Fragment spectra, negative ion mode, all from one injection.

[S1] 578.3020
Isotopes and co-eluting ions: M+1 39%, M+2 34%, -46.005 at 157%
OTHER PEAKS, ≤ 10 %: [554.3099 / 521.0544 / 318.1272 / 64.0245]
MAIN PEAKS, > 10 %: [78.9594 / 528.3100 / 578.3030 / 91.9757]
Candidate ion formulas, none certain: C28H50ClNO7P- (67% of fragment height). Retention 552 s. Energy setting: 53.

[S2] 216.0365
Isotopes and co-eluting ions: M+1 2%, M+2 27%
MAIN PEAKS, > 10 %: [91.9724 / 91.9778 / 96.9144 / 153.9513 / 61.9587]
Likely inorganic or metal-containing ion. Estimated probability 0.65. Retention 559 s. Energy setting: 53.

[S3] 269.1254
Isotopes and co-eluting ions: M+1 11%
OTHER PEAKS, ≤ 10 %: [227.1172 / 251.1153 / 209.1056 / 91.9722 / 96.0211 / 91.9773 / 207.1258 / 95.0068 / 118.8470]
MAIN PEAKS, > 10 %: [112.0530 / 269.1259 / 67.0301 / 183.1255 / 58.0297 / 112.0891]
Ion C11H17N4O4-, likely [M-H]- of C11H18N4O4; structure open. Class: Carboxylic acids and derivatives. Estimated probability 0.81. Retention 562 s. Energy setting: 53.
Fragment ions: m/z 58.0297 C2H4NO-; m/z 67.0301 C3H3N2-; m/z 96.0211 C3H2N3O-; m/z 112.0891 C5H10N3-; m/z 183.1255 C8H15N4O- (loss of C3H2O3); m/z 207.1258 C10H15N4O- (loss of CH2O3); m/z 209.1056 C9H13N4O2- (loss of C2H4O2); m/z 251.1153 C11H15N4O3- (loss of H2O); m/z 269.1259 C11H17N4O4- (precursor)
Chance of each structure for C11H18N4O4 [M-H]-: CC(=O)NC(CCCN=C1NC(=O)C(C)N1)C(=O)O (in silico) (0.20); something else (0.80)

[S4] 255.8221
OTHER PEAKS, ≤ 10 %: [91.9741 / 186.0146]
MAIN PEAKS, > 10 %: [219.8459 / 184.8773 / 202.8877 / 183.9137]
Likely inorganic or metal-containing ion. Estimated probability 0.80. Retention 565 s. Energy setting: 53.

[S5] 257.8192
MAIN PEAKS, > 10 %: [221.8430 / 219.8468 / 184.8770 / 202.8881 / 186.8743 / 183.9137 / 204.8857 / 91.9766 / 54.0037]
Likely inorganic or metal-containing ion. Estimated probability 0.80. Retention 565 s. Energy setting: 53.

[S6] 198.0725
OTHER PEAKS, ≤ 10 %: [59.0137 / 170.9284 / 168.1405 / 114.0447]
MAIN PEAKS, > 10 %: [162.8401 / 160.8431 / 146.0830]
Unassigned. The spectrum may be mixed. Retention 572 s. Energy setting: 53.

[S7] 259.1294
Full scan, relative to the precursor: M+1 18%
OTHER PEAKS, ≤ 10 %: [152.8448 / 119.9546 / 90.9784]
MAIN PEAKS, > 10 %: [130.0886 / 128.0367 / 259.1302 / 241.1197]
The ion is C11H19N2O5-. A better scan would help confirm this. Estimated probability 0.97. Retention 575 s. Energy setting: 53.
Fragment ions: m/z 130.0886 C6H12NO2-; m/z 241.1197 C11H17N2O4- (loss of H2O); m/z 259.1302 C11H19N2O5- (precursor)

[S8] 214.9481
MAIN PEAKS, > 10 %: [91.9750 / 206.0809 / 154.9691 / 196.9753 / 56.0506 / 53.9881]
Likely inorganic or metal-containing ion. Estimated probability 0.65. The spectrum may be mixed. Retention 575 s. Energy setting: 53.

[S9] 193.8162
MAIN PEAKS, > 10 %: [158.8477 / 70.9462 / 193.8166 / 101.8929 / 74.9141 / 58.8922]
Likely inorganic or metal-containing ion. Estimated probability 0.65. Retention 578 s. Energy setting: 53.

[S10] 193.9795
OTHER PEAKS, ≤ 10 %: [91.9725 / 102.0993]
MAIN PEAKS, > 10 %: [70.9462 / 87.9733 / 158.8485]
Likely inorganic or metal-containing ion. Estimated probability 0.80. Retention 582 s. Energy setting: 53.

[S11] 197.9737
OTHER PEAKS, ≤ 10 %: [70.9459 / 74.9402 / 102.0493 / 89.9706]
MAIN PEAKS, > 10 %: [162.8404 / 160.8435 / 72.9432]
Likely inorganic or metal-containing ion. Estimated probability 0.80. The spectrum may be mixed. Retention 585 s. Energy setting: 53.

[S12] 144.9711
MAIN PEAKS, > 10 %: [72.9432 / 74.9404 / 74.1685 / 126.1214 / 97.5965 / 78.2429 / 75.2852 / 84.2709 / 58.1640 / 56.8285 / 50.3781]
Likely inorganic or metal-containing ion. A better scan would help confirm this. Estimated probability 0.78. Retention 588 s. Energy setting: 53.

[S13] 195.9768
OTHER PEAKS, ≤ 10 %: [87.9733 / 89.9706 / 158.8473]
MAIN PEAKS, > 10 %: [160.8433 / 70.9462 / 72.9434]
Likely inorganic or metal-containing ion. Estimated probability 0.80. Retention 591 s. Energy setting: 53.

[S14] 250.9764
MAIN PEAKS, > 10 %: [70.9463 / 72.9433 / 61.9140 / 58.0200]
Likely inorganic or metal-containing ion. Estimated probability 0.65. Retention 591 s. Energy setting: 53.

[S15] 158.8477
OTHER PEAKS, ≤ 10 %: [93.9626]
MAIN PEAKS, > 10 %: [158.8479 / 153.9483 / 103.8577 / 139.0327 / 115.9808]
Likely inorganic or metal-containing ion. Estimated probability 0.65. Retention 594 s. Energy setting: 53.

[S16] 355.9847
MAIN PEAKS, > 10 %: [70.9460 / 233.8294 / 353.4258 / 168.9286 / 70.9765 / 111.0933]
Likely inorganic or metal-containing ion. Estimated probability 0.65. Retention 598 s. Energy setting: 53.

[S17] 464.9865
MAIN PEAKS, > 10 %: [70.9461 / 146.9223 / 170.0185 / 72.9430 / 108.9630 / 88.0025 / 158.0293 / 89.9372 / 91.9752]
Likely inorganic or metal-containing ion. Estimated probability 0.65. Retention 598 s. Energy setting: 53.

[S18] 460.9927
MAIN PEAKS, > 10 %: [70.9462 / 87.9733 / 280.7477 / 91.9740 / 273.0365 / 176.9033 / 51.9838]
Likely inorganic or metal-containing ion. Estimated probability 0.65. Retention 598 s. Energy setting: 53.

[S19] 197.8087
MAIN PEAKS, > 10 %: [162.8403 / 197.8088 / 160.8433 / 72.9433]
Likely inorganic or metal-containing ion. Estimated probability 0.80. Retention 601 s. Energy setting: 53.

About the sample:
Organism or sample type: Rattus norvegicus
Mass spectrometer: Thermo Q Exactive Orbitrap
Preparation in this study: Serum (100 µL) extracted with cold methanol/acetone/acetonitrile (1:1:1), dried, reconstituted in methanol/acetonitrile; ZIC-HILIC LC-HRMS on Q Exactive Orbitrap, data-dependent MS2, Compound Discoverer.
This injection: health: control (group housed); time: 3 weeks treatment; dose: 15 mg/kg/day; treatment: fluoxetine; material: serum
Study: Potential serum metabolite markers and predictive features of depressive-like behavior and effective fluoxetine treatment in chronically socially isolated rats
